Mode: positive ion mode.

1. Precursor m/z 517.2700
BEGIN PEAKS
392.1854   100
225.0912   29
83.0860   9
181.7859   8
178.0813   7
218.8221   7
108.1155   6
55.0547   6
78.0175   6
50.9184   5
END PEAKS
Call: By mass alone: 83.0860 C6H11+, 55.0547 C4H7+. Ranked ion formulas (unconfirmed): C31H37N2O5+ (score 0.10, explains 58%). Eluted at 4.8 min.

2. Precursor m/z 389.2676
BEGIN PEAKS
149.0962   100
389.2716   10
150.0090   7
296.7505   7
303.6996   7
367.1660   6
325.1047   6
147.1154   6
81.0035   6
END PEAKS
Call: Tentative composition C24H37O4+. Eluted at 5.9 min.
Peaks:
- 149.0962 C10H13O+
- 389.2716 C24H37O4+ (precursor)

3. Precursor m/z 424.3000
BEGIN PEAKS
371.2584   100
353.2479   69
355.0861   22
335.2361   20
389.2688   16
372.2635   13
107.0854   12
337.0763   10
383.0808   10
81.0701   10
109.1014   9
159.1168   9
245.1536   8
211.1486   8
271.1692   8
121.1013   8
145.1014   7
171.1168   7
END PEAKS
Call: By mass alone: 171.1168 C13H15+, 159.1168 C12H15+, 145.1014 C11H13+, 121.1013 C9H13+, 109.1014 C8H13+, 107.0854 C8H11+, 81.0701 C6H9+. Eluted at 4.3 min.

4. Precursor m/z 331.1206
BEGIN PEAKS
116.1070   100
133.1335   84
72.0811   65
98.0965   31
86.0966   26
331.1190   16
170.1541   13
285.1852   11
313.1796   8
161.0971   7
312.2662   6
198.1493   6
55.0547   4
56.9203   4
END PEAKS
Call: Ranked ion formulas (unconfirmed): C18H20ClN2O2+ (score 0.85, explains 78%). If right, neutral C18H19ClN2O2, [M+H]+. Under C18H20ClN2O2+: assigned ions: 161.0971 C11H13O+, 116.1070 C6H14NO+, 98.0965 C6H12N+, 86.0966 C5H12N+, 72.0811 C4H10N+, 55.0547 C4H7+. Eluted at 2.9 min.

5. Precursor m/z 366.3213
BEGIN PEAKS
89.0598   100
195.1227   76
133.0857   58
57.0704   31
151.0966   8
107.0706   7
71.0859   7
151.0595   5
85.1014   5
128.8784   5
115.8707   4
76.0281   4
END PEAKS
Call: Tentatively 2-[2-[2-(2-undecoxyethoxy)ethoxy]ethoxy]ethanol, CCCCCCCCCCCOCCOCCOCCOCCO or a related isomer (C19H40O5, [M+NH4]+). Eluted at 6.7 min.
Peaks:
- 57.0704 C4H9+
- 71.0859 C5H11+
- 85.1014 C6H13+
- 107.0706 C4H11O3+
- 151.0595 C5H11O5+
- 151.0966 C6H15O4+
- 195.1227 C8H19O5+
Candidates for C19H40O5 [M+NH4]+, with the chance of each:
- 2-[2-[2-(2-undecoxyethoxy)ethoxy]ethoxy]ethanol, CCCCCCCCCCCOCCOCCOCCOCCO: 0.67
- none of these: 0.33

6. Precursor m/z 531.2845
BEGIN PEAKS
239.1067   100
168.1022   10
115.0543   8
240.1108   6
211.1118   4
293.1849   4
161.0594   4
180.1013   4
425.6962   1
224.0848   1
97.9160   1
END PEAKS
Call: Ranked ion formulas (unconfirmed): C32H39N2O5+ (score 0.62, explains 89%). Under C32H39N2O5+: assigned ions: 293.1849 C16H25N2O3+, 239.1067 C16H15O2+, 211.1118 C15H15O+, 168.1022 C9H14NO2+, 161.0594 C10H9O2+, 115.0543 C9H7+. Eluted at 5.6 min.

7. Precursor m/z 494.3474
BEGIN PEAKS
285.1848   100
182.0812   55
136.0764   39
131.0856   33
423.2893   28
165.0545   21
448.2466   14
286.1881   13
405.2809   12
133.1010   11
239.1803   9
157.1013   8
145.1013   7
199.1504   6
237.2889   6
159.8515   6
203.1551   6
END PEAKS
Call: Tentative composition C28H48NO6+. Another ion of the same compound would help confirm this. Eluted at 4.9 min.
Peaks:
- 131.0856 C10H11+
- 133.1010 C10H13+
- 145.1013 C11H13+
- 157.1013 C12H13+
- 165.0545 C9H9O3+
- 182.0812 C9H12NO3+
- 239.1803 C18H23+
- 423.2893 C28H39O3+

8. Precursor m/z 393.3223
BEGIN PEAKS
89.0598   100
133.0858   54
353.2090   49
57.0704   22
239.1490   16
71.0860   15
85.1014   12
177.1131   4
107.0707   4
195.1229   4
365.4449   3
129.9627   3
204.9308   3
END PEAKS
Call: Tentatively 2-[2-[2-[2-(2-undecoxyethoxy)ethoxy]ethoxy]ethoxy]ethanol, CCCCCCCCCCCOCCOCCOCCOCCOCCO or a related isomer (C21H44O6, [M+H]+). Likely class: Organooxygen compounds. Eluted at 6.7 min.
Peaks:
- 57.0704 C4H9+
- 71.0860 C5H11+
- 85.1014 C6H13+
- 239.1490 C10H23O6+
Candidates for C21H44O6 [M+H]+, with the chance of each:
- 2-[2-[2-[2-(2-undecoxyethoxy)ethoxy]ethoxy]ethoxy]ethanol, CCCCCCCCCCCOCCOCCOCCOCCOCCO: 0.69
- none of these: 0.31

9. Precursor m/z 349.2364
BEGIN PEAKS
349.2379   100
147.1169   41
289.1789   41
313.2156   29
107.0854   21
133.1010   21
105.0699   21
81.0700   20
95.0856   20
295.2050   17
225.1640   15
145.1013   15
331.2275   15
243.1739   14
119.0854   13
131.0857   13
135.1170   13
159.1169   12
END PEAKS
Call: Tentatively Alfadolone, CC12CC(=O)C3C(CCC4CC(O)CCC43C)C1CCC2C(=O)CO or a related isomer (C21H32O4, [M+H]+). Eluted at 3.3 min.
Peaks:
- 81.0700 C6H9+
- 95.0856 C7H11+
- 105.0699 C8H9+
- 107.0854 C8H11+
- 119.0854 C9H11+
- 131.0857 C10H11+
- 133.1010 C10H13+
- 135.1170 C10H15+
- 145.1013 C11H13+
- 147.1169 C11H15+
- 159.1169 C12H15+
- 243.1739 C17H23O+
- 289.1789 C18H25O3+
- 295.2050 C21H27O+
- 313.2156 C21H29O2+
- 331.2275 C21H31O3+
- 349.2379 C21H33O4+ (precursor)
Candidates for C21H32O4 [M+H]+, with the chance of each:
- Alfadolone, CC12CC(=O)C3C(CCC4CC(O)CCC43C)C1CCC2C(=O)CO: 0.45
- CC(=O)C1(O)CCC2C3CCC4CC(O)CCC4(C)C3C(=O)CC21C: 0.20
- CC(=O)C1CCC2C3CCC4CC(O)C(O)CC4(C)C3C(=O)CC12C: 0.07
- none of these: 0.28

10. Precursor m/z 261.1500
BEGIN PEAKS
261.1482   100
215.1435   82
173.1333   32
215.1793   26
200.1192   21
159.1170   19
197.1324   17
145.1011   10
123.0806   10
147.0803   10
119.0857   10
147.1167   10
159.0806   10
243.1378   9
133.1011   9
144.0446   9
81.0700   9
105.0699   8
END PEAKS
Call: By mass alone: 173.1333 C13H17+, 159.1170 C12H15+, 147.1167 C11H15+, 145.1011 C11H13+, 133.1011 C10H13+, 123.0806 C8H11O+, 119.0857 C9H11+, 105.0699 C8H9+, 81.0700 C6H9+. Eluted at 3.7 min.

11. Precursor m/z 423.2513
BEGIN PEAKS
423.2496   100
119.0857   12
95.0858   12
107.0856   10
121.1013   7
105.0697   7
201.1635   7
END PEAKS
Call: Tentative composition C25H36NaO4+. Another ion of the same compound would help confirm this. Eluted at 5.0 min.
Peaks:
- 95.0858 C7H11+
- 105.0697 C8H9+
- 107.0856 C8H11+
- 119.0857 C9H11+
- 121.1013 C9H13+
- 201.1635 C15H21+
- 423.2496 C25H36NaO4+ (precursor)

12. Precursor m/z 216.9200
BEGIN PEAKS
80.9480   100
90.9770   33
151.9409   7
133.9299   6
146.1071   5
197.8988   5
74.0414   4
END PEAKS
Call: Likely inorganic or metal-containing ion. Eluted at 6.5 min.

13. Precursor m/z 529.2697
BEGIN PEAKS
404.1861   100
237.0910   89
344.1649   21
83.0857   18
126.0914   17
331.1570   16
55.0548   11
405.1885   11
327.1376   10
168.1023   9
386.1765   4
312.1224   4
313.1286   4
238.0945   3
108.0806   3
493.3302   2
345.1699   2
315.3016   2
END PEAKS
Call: By mass alone: 168.1023 C9H14NO2+, 126.0914 C7H12NO+, 83.0857 C6H11+, 55.0548 C4H7+. Ranked ion formulas (unconfirmed): C32H37N2O5+ (score 0.41, explains 85%). Eluted at 5.7 min.

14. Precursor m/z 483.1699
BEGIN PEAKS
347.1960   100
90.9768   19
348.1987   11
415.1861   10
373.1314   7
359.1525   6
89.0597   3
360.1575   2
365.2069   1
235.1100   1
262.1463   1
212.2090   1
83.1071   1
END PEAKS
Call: Ranked ion formulas (unconfirmed): C22H32N2O6PS+ (score 0.09, explains 94%). Eluted at 7.5 min.

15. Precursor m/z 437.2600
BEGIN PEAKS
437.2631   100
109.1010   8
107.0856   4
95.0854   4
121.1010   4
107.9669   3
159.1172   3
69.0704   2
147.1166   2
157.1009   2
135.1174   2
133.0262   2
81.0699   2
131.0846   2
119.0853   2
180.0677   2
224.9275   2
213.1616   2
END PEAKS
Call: By mass alone: 159.1172 C12H15+, 157.1009 C12H13+, 147.1166 C11H15+, 135.1174 C10H15+, 121.1010 C9H13+, 119.0853 C9H11+, 109.1010 C8H13+, 107.0856 C8H11+, 95.0854 C7H11+, 81.0699 C6H9+, 69.0704 C5H9+. Ranked ion formulas (unconfirmed): C18H37N4O8+ (score 0.14, explains 75%). Eluted at 5.2 min.

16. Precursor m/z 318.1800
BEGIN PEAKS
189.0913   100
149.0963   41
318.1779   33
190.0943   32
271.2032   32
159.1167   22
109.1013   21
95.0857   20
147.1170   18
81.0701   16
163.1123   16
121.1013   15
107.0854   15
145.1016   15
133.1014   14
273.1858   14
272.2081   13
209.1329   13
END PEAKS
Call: By mass alone: 163.1123 C11H15O+, 159.1167 C12H15+, 149.0963 C10H13O+, 147.1170 C11H15+, 145.1016 C11H13+, 133.1014 C10H13+, 121.1013 C9H13+, 109.1013 C8H13+, 107.0854 C8H11+, 95.0857 C7H11+, 81.0701 C6H9+. Eluted at 4.4 min.

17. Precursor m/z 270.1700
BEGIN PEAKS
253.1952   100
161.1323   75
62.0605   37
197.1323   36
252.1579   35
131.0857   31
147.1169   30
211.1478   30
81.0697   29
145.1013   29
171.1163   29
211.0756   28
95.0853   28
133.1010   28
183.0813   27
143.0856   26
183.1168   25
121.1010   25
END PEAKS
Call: Tentative composition C14H24NO4+. Eluted at 3.5 min.
Peaks:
- 81.0697 C6H9+
- 95.0853 C7H11+
- 121.1010 C9H13+
- 131.0857 C10H11+
- 133.1010 C10H13+
- 143.0856 C11H11+
- 145.1013 C11H13+
- 147.1169 C11H15+
- 161.1323 C12H17+
- 171.1163 C13H15+

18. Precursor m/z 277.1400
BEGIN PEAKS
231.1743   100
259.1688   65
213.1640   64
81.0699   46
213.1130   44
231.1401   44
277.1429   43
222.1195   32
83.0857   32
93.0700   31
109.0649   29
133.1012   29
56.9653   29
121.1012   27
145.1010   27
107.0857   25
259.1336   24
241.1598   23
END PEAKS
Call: Tentative composition C14H22NaO4+. Another ion of the same compound would help confirm this. Eluted at 4.0 min.
Peaks:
- 81.0699 C6H9+
- 83.0857 C6H11+
- 93.0700 C7H9+
- 107.0857 C8H11+
- 109.0649 C7H9O+
- 121.1012 C9H13+
- 133.1012 C10H13+
- 145.1010 C11H13+
- 213.1130 C11H17O4+
- 277.1429 C14H22NaO4+ (precursor)

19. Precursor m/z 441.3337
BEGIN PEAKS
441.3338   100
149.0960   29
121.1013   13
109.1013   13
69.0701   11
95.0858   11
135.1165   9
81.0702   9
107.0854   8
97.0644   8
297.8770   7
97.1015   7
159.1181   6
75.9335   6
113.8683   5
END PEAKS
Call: By mass alone: 149.0960 C10H13O+, 135.1165 C10H15+, 121.1013 C9H13+, 109.1013 C8H13+, 107.0854 C8H11+, 97.1015 C7H13+, 95.0858 C7H11+, 81.0702 C6H9+, 69.0701 C5H9+. Ranked ion formulas (unconfirmed): C24H45N2O5+ (score 0.10, explains 77%). Eluted at 6.6 min.

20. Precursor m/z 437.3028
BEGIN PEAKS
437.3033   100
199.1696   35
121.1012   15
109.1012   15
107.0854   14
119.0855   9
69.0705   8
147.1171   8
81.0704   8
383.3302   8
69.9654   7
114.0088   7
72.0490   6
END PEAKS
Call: Tentative composition C27H42NaO3+. This scan alone may not settle the call. Eluted at 6.0 min.
Peaks:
- 69.0705 C5H9+
- 81.0704 C6H9+
- 107.0854 C8H11+
- 109.1012 C8H13+
- 119.0855 C9H11+
- 121.1012 C9H13+
- 147.1171 C11H15+
- 199.1696 C12H23O2+
- 437.3033 C27H42NaO3+ (precursor)
Candidates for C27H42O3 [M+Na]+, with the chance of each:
- delta7-Dafachronic acid, CC(CCCC(C)C1CCC2C3=CCC4CC(=O)CCC4(C)C3CCC21C)C(=O)O: 0.04
- Delta4-dafachronate, CC(CCCC(C)C1CCC2C3CCC4=CC(=O)CCC4(C)C3CCC12C)C(=O)O: 0.04
- 20S-Hydroxycholest-4-en-3,16-dione, CC(C)CCCC(C)(O)C1C(=O)CC2C3CCC4=CC(=O)CCC4(C)C3CCC21C: 0.03
- none of these: 0.89

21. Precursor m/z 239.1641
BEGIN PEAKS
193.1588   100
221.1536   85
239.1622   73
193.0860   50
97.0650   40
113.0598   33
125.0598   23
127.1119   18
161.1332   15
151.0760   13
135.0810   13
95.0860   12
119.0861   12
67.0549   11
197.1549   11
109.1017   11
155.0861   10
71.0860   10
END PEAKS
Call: Neutral losses: H2O to 221.1536, C2H2O to 197.1549, CH2O2 to 193.1588. By mass alone: 161.1332 C12H17+, 151.0760 C9H11O2+, 135.0810 C9H11O+, 127.1119 C8H15O+, 125.0598 C7H9O2+, 119.0861 C9H11+, 113.0598 C6H9O2+, 109.1017 C8H13+, 97.0650 C6H9O+, 95.0860 C7H11+, 71.0860 C5H11+, 67.0549 C5H7+. Eluted at 3.8 min.

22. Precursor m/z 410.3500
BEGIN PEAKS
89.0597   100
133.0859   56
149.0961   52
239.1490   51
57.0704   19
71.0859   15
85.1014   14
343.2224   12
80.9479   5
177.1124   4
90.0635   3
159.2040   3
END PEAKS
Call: By mass alone: 149.0961 C10H13O+, 133.0859 C6H13O3+, 89.0597 C4H9O2+, 85.1014 C6H13+, 71.0859 C5H11+, 57.0704 C4H9+. Commonly read as 133.0859 (polyethylene glycol unit), 89.0597 (polyethylene glycol unit), though other structures fit. Eluted at 6.7 min.

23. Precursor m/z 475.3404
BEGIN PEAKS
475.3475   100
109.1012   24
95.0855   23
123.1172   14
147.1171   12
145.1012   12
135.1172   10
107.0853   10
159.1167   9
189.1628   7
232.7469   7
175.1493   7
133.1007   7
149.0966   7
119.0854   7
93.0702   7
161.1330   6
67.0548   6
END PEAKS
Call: Ranked ion formulas (unconfirmed): C29H47O5+ (score 0.57, explains 83%). Under C29H47O5+: fragments: 161.1330 C12H17+, 159.1167 C12H15+, 149.0966 C10H13O+, 147.1171 C11H15+, 145.1012 C11H13+, 135.1172 C10H15+, 133.1007 C10H13+, 123.1172 C9H15+, 119.0854 C9H11+, 109.1012 C8H13+, 107.0853 C8H11+, 95.0855 C7H11+, 93.0702 C7H9+, 67.0548 C5H7+. Eluted at 4.5 min.

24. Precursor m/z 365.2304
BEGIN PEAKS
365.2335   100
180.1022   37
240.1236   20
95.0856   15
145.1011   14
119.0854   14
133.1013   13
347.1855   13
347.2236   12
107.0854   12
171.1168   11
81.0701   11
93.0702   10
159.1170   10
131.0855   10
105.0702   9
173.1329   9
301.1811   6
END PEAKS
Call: C21H33O5+; most likely C21H32O5 as [M+H]+. No structure assigned. Eluted at 4.1 min.
Peaks:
- 81.0701 C6H9+
- 93.0702 C7H9+
- 95.0856 C7H11+
- 105.0702 C8H9+
- 107.0854 C8H11+
- 119.0854 C9H11+
- 131.0855 C10H11+
- 133.1013 C10H13+
- 145.1011 C11H13+
- 159.1170 C12H15+
- 171.1168 C13H15+
- 173.1329 C13H17+
- 301.1811 C19H25O3+
- 365.2335 C21H33O5+ (precursor)
Candidates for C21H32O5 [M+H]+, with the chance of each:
- Tetrahydrocortisone, CC12CCC(O)CC1CCC1C2C(=O)CC2(C)C1CCC2(O)C(=O)CO: 0.17
- 3a,11b,21-Trihydroxy-20-oxo-5b-pregnan-18-al, CC12CCC(O)CC1CCC1C2C(O)CC2(C=O)C(C(=O)CO)CCC12: 0.05
- Tetrahydroaldosterone, CC12CCC(O)CC1CCC1C2C2CC3(C(O)O2)C(C(=O)CO)CCC13: 0.04
- none of these: 0.74

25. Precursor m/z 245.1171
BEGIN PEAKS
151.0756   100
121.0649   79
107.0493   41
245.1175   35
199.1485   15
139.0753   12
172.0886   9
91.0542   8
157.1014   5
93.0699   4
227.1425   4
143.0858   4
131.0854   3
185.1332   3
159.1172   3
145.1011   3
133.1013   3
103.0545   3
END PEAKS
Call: [M+H]+ of C15H16O3; probably Batatasin IV, COc1cc(O)cc(CCc2ccccc2O)c1 or a near isomer. Likely class: Stilbenes. Eluted at 4.5 min.
Peaks:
- 91.0542 C7H7+
- 93.0699 C7H9+
- 107.0493 C7H7O+
- 121.0649 C8H9O+
- 139.0753 C8H11O2+
- 151.0756 C9H11O2+
- 157.1014 C12H13+
- 245.1175 C15H17O3+ (precursor)
Candidates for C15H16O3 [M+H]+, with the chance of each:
- Batatasin IV, COc1cc(O)cc(CCc2ccccc2O)c1: 0.40
- COc1cc(O)cc(CCc2ccc(O)cc2)c1: 0.23
- batatasin III, COc1cc(O)cc(CCc2cccc(O)c2)c1: 0.09
- none of these: 0.28

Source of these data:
Organism or sample type: Rattus norvegicus
Mass spectrometer: Q Exactive
Preparation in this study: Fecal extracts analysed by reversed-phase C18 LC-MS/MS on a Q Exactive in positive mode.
Setting: chronic disruption of rhythms
Treatment: control diet
Material: feces
Data set: ONR Primary - Rat - fecal
Tags: ONR, Stool, metabolomics, sleep, GNPS
Accession: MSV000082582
